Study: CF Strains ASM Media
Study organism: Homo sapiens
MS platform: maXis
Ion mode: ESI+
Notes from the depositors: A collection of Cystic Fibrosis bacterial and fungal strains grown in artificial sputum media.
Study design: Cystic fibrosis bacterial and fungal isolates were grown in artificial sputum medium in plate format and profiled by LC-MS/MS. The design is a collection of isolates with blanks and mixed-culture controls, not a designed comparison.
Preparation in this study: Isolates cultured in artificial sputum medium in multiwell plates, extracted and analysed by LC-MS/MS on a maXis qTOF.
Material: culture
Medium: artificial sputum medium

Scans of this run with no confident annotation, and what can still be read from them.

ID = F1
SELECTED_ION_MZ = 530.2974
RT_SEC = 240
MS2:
47.0102(10)
103.0527(14)
110.0697(9)
113.0744(12)
120.0785(17)
126.0615(10)
127.0874(28) [C6H11N2O+]
141.1044(10)
151.1057(9)
155.0818(73) [C7H11N2O2+]
156.0809(10) [C11H10N+]
183.1078(8) [C4H15N4O4+]
212.1108(9)
217.1305(11) [C8H17N4O3+]
229.1550(100) [C11H21N2O3+]
230.1564(44)
231.1589(23)
244.9843(10)
256.1509(11) [C8H22N3O6+]
260.0768(26) [C11H10N5O3+]
266.1604(9)
284.1387(11) [C16H18N3O2+]
302.1563(14)
311.2649(11)
340.9846(9)
371.2105(10)
376.2259(16)
493.7246(10)
//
Tentative composition C27H40N5O6+.
Candidates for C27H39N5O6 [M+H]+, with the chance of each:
- 0.13 CCC(C)C(NC(=O)C1CCCN1C(=O)C(Cc1ccccc1)NC(=O)C1CCCN1C(=O)CN)C(=O)O
- 0.06 CC(C)CC(NC(=O)C1CCCN1C(=O)C(Cc1ccccc1)NC(=O)C1CCCN1C(=O)CN)C(=O)O
- 0.05 CC=C(NC(=O)C(C)N)C(=O)NC(Cc1ccccc1)C(=O)N1CCCC1C(=O)NC(CC(C)C)C(=O)O (in silico)
- 0.76 something else

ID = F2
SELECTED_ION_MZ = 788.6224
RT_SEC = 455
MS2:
44.9586(7)
86.0927(9)
87.0452(9) [C4H7O2+]
129.8276(9)
177.1238(8)
184.0725(100) [C5H15NO4P+]
185.0768(9)
203.1178(9)
282.2816(8) [C18H36NO+]
353.2425(7) [C17H38O5P+]
365.3068(13) [C23H41O3+]
458.9992(12)
473.2992(7)
487.0067(10)
487.2129(9)
502.3212(8)
508.1924(9)
518.2573(8)
526.7589(10)
534.2401(7)
552.3188(8)
593.0176(8)
605.5504(12) [C39H73O4+ (C5H14NO4P lost)]
607.5558(9)
667.4776(8)
747.0891(8)
786.5151(7)
786.6073(13)
//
C44H87NO8P+; most likely C44H86NO8P as [M+H]+. No structure assigned. Likely class: Glycerophospholipids. A better scan would help confirm this.

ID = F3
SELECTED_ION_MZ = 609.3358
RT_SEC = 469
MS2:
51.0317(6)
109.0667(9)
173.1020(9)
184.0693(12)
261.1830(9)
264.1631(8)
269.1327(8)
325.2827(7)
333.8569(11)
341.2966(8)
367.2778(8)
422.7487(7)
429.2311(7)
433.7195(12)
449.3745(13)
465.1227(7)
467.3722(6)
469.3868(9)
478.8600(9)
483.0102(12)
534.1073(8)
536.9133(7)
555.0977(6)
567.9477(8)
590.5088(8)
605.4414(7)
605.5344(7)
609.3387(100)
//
Tentative composition C34H50NaO8+. Another ion of the same compound would help confirm this.

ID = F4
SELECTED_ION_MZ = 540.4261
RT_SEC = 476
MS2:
95.0865(9) [C7H11+]
102.0964(8)
116.0445(11)
123.1196(23)
125.1214(11)
128.1075(12) [C7H14NO+]
165.1123(13) [C7H17O4+]
214.8642(11)
242.2863(16) [C16H36N+]
258.1145(10)
264.2689(24) [C18H34N+]
265.2758(9)
282.2719(9)
283.2643(45) [C18H35O2+]
284.2698(9)
292.2679(9)
313.1968(13)
318.1768(8)
324.2082(9)
340.3199(100) [C21H42NO2+]
341.3246(37)
342.3221(10)
365.2654(10)
366.3330(10)
367.3390(11)
413.2592(9)
473.3127(11)
540.4220(42) [precursor]
//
Tentative composition C31H58NO6+.

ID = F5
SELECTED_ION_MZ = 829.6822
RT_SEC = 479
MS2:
136.1196(7)
155.9158(8)
184.0101(7)
184.0742(100)
185.0790(11)
203.1311(8)
225.0585(7)
229.1445(9)
239.2375(10) [C16H31O+]
256.9718(7)
264.2667(5) [C18H34N+]
292.2239(7)
302.9810(6)
319.1776(8)
379.1945(7)
461.2855(6)
478.3429(5)
500.9952(5)
564.9959(6)
630.6143(5)
644.0281(7)
647.6705(6) [C44H87O2+ (C3H7N2O5P lost)]
689.6271(10)
690.6365(7)
691.6381(5)
756.5579(7)
758.4454(7)
815.5287(6)
//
Tentative composition C47H94N2O7P+.

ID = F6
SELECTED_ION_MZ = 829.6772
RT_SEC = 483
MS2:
104.1047(6)
115.0743(7) [C6H11O2+]
125.0014(10)
133.0800(7)
157.1318(10)
184.0734(100) [C5H15NO4P+]
184.1019(7)
185.0750(13)
189.0789(6)
211.2085(8)
266.2574(7)
312.2582(6)
321.0162(8)
333.0947(8)
339.2909(6)
455.3105(7)
465.3630(7)
518.3484(8)
522.2433(6)
537.2314(7)
630.6339(8)
643.5839(6)
686.6313(8)
687.6235(10)
689.6574(11)
696.9626(7)
767.6094(7) [C44H84N2O6P+ (C3H10O lost)]
796.5154(9)
//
Tentative composition C47H94N2O7P+.

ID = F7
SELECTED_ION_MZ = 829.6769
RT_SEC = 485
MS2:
95.0845(5) [C7H11+]
99.0245(6)
104.1087(7)
122.1023(9)
125.0013(5)
174.0866(5)
175.1321(7) [C9H19O3+]
184.0726(100) [C5H15NO4P+]
185.0743(15)
256.9658(8)
282.0512(7)
301.2219(5)
309.3247(8) [C20H41N2+]
339.2868(6) [C21H39O3+]
388.2471(7)
450.3524(6)
468.2185(5)
533.0095(6)
603.5216(5)
622.8301(6)
647.6088(7)
687.6248(5)
688.6218(9) [C44H82NO4+ (C3H12NO3P lost)]
689.6483(12)
725.5512(5)
771.4884(6)
827.7095(6)
829.6763(13) [precursor]
//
Tentative composition C47H94N2O7P+.

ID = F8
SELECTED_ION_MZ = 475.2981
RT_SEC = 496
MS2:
147.1174(8) [C11H15+]
161.1366(5)
175.0167(11)
185.0092(5)
213.0500(4)
251.0475(100)
252.0502(11)
253.0509(6)
269.0557(9)
307.1089(64) [C16H20O4P+ (C12H24 lost)]
308.1141(11)
309.1198(5)
363.1721(52) [C20H28O4P+ (C8H16 lost)]
364.1774(18)
450.3068(5)
//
[M+H]+ of C28H43O4P; best candidate, uncertain: bis(2,4-ditert-butylphenyl) hydrogen phosphate, CC(C)(C)c1ccc(OP(=O)(O)Oc2ccc(C(C)(C)C)cc2C(C)(C)C)c(C(C)(C)C)c1. Likely class: Organic phosphoric acids and derivatives.
Candidates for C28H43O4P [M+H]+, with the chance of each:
- 0.67 bis(2,4-ditert-butylphenyl) hydrogen phosphate, CC(C)(C)c1ccc(OP(=O)(O)Oc2ccc(C(C)(C)C)cc2C(C)(C)C)c(C(C)(C)C)c1
- 0.33 something else

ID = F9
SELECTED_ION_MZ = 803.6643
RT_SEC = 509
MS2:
66.9698(9)
86.0965(8) [C5H12N+]
100.0938(8)
111.1192(8)
155.0087(9) [C5H3N2O4+]
184.0744(100)
185.0757(12)
185.0985(7)
186.0815(7)
220.1088(6) [C9H19NO3P+]
225.0466(7)
302.0303(6)
311.1494(6)
325.0143(6)
353.1236(6)
353.2646(11)
375.0255(7)
401.1735(8)
415.0395(7)
468.0645(5)
473.0018(6)
497.7924(8)
661.6169(10)
663.5347(6) [C37H76O7P+ (C8H16N2 lost)]
704.6620(6)
705.6175(6)
786.6448(8)
803.6718(10) [precursor]
//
Tentative composition C45H92N2O7P+.

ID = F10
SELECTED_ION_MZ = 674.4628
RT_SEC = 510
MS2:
161.0856(10)
184.0746(16) [C12H10NO+]
195.0125(11) [C5H7O8+]
222.0743(11)
225.2255(11)
267.1233(100) [C14H19O5+]
268.1273(20)
323.1871(62) [C18H27O5+]
324.1901(29)
324.2304(11) [C22H30NO+]
325.1861(13) [C14H29O8+]
336.8494(11)
379.2476(24) [C22H35O5+]
415.1749(37)
416.1793(16)
433.1809(66)
434.1936(12)
435.1907(13)
471.2404(34)
472.2355(15)
489.2440(30)
490.2454(20) [C26H36NO8+ (C13H28 lost)]
490.3779(12) [C26H52NO7+ (C13H12O lost)]
527.2984(39)
528.3070(18)
529.9260(12)
537.4758(12)
546.3187(20)
//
[M+NH4]+ of C39H60O8, probably CC(C)(C)c1cc(CCC(=O)OCC(CO)(CO)COC(=O)CCc2cc(C(C)(C)C)c(O)c(C(C)(C)C)c2)cc(C(C)(C)C)c1O.
Candidates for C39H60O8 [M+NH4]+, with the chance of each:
- 0.74 CC(C)(C)c1cc(CCC(=O)OCC(CO)(CO)COC(=O)CCc2cc(C(C)(C)C)c(O)c(C(C)(C)C)c2)cc(C(C)(C)C)c1O
- 0.26 something else

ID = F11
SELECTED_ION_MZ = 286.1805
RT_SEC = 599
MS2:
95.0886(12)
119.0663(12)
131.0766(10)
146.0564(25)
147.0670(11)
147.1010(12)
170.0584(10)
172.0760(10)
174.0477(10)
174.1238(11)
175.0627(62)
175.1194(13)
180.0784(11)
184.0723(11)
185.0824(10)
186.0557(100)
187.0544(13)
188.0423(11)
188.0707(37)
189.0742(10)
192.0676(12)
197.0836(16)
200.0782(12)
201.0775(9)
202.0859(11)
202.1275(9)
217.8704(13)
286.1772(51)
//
Formula candidates: C18H24NO2+, score 0.68. Top candidate: [M+H]+ of C18H23NO2. Assuming C18H24NO2+: fragments: 202.0859 C12H12NO2+, 188.0707 C11H10NO2+, 186.0557 C11H8NO2+, 172.0760 C11H10NO+.

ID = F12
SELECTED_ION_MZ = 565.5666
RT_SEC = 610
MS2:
93.0680(6)
150.1252(6)
151.0375(5)
193.0496(6)
204.1845(7)
209.1540(6) [C13H21O2+]
236.2341(6)
246.1309(6)
264.2700(13) [C18H34N+]
281.2935(21) [C18H37N2+]
282.2784(100) [C18H36NO+]
283.2829(19)
284.2797(6)
296.9530(6)
299.3038(25) [C18H39N2O+]
300.3015(9)
300.3539(7)
309.3257(22) [C20H41N2+]
310.3108(84) [C20H40NO+]
310.3462(12) [C21H44N+]
311.3165(17)
312.3219(6)
327.3418(14)
355.2826(5)
386.2492(6)
425.3946(6)
426.3963(12)
562.3279(10)
//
[M+H]+ of C36H72N2O2; a weak lead is N-[2-(hexadecanoylamino)ethyl]octadecanamide, CCCCCCCCCCCCCCCCCC(=O)NCCNC(=O)CCCCCCCCCCCCCCC or something close to it.
Candidates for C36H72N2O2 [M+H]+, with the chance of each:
- 0.69 N-[2-(hexadecanoylamino)ethyl]octadecanamide, CCCCCCCCCCCCCCCCCC(=O)NCCNC(=O)CCCCCCCCCCCCCCC
- 0.31 something else

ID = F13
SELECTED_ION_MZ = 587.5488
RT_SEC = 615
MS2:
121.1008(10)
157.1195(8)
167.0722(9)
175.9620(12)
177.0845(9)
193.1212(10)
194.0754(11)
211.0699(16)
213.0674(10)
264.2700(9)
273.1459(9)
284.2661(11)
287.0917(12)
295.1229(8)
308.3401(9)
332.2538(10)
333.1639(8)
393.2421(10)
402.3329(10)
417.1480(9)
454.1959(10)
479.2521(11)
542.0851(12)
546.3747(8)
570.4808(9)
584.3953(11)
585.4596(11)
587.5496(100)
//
Tentative composition C36H72N2NaO2+. Another ion of the same compound would help confirm this.

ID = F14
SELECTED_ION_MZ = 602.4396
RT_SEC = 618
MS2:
168.0967(11)
171.0842(11)
179.0716(14) [C10H11O3+]
207.0666(11) [C11H11O4+]
226.0740(18)
229.0005(13)
238.1232(10) [C16H16NO+]
239.2257(11)
243.0843(11)
264.1218(10)
264.2746(13)
265.1242(11) [C18H17O2+]
314.1657(11)
337.2878(13)
376.2397(13)
378.1836(15)
466.2350(11)
488.3006(17) [C26H43NNaO6+ (C8H18 lost)]
489.2972(24)
490.1720(12)
490.3137(54) [C26H45NNaO6+ (C8H16 lost)]
491.3170(13)
504.3834(12)
544.3609(11) [C30H51NNaO6+ (C4H10 lost)]
600.2743(11)
600.4190(37)
600.5827(13)
602.4434(100) [precursor]
//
Tentative composition C34H61NNaO6+. A better scan would help confirm this.

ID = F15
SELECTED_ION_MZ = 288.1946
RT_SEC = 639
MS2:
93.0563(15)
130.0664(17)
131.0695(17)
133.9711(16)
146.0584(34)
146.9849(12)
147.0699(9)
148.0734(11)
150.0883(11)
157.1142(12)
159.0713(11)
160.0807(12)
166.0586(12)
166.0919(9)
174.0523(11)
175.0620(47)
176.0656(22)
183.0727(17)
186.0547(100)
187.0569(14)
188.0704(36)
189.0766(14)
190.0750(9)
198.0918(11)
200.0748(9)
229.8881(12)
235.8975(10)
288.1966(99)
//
Tentative composition C18H26NO2+. Some main peaks are unassigned, so the spectrum may be mixed.

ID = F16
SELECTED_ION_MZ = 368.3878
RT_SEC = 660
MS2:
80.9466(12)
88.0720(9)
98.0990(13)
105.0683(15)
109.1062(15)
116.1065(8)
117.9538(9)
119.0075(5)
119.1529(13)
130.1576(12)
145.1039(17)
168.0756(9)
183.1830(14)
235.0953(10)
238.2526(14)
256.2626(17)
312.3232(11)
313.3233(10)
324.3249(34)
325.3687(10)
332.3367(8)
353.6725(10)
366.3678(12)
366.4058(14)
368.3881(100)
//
Tentative composition C24H50NO+. A better scan would help confirm this.

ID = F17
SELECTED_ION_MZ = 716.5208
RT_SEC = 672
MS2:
83.0508(8)
97.1033(6)
120.0572(6)
120.9658(10)
125.1302(9)
135.1147(17)
137.1358(8)
142.9496(7)
164.0078(19)
182.1485(7)
184.0788(7)
221.2302(7)
237.2121(6)
239.2330(11)
255.1494(7)
265.2563(13)
497.2738(10)
498.2803(15)
550.4876(7)
575.5062(42) [C37H67O4+ (C2H8NO4P lost)]
576.5044(17)
577.5170(100) [C37H69O4+ (C2H6NO4P lost)]
577.6123(6)
578.5239(29)
579.5319(7) [C37H71O4+ (C2H4NO4P lost)]
583.0159(7)
592.4614(7)
660.3494(9)
//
Tentative composition C39H75NO8P+. Likely class: Glycerophospholipids.

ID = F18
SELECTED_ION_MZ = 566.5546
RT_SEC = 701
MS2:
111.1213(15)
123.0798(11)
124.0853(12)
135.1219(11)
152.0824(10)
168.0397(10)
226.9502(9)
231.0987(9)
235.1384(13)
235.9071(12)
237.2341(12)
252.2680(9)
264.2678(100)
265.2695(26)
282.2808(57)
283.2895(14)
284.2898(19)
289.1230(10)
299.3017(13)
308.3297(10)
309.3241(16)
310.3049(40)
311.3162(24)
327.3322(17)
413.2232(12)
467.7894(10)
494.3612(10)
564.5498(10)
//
Tentatively the lipid Cer 36:1;O2 (C36H71NO3, [M+H]+).

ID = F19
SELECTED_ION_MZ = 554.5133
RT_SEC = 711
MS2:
82.0647(12) [C5H8N+]
94.0793(9)
109.1085(7)
133.0888(9)
151.1448(6)
196.2051(8) [C13H26N+]
229.2166(8) [C14H29O2+]
242.2167(8)
252.2709(34)
264.2672(100) [C18H34N+]
265.2077(7)
265.2713(22)
266.2770(13)
272.2650(9)
281.7010(8)
282.2769(28) [C18H36NO+]
282.7496(8)
283.2840(8)
284.2859(9)
297.2986(8)
300.0675(9)
335.9341(7)
452.1559(10)
466.3884(9)
506.5103(10)
551.6310(34)
552.4904(17)
552.6472(16)
//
Likely the lipid Cer 34:1;O3 (C34H67NO4, [M+H]+).

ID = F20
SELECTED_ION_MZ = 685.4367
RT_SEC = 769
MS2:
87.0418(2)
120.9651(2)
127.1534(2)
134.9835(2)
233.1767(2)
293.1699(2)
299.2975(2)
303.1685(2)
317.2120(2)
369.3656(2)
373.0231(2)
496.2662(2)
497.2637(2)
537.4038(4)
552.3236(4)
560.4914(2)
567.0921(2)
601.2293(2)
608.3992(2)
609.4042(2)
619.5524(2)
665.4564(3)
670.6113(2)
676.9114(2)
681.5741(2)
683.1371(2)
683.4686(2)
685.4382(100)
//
Composition C42H63NaO4P+; not identified further. Another ion of the same compound would help confirm this.

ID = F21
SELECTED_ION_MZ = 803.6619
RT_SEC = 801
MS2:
117.0875(9)
135.1172(14) [C10H15+]
143.0092(10)
146.9754(9)
180.8712(8)
183.8240(12)
184.0738(100) [C5H15NO4P+]
185.0722(14)
216.9204(10)
228.9188(8)
235.9740(9)
247.1264(8)
265.2563(8)
314.7818(8)
487.1870(8)
528.3209(9)
549.3707(8) [C27H54N2O7P+]
549.4872(14)
563.4785(8) [C32H68O5P+]
595.6307(10)
612.5743(11)
640.8535(9)
662.6077(8) [C42H80NO4+ (C3H12NO3P lost)]
663.6423(8) [C42H83N2O3+ (C3H9O4P lost)]
664.6617(9) [C43H86NO3+ (C2H6NO4P lost)]
681.7073(9)
689.6296(8)
723.7967(12)
//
Tentatively the lipid SM 40:0;O4 (C45H93N2O8P, [M+H-H2O]+). A better scan would help confirm this.
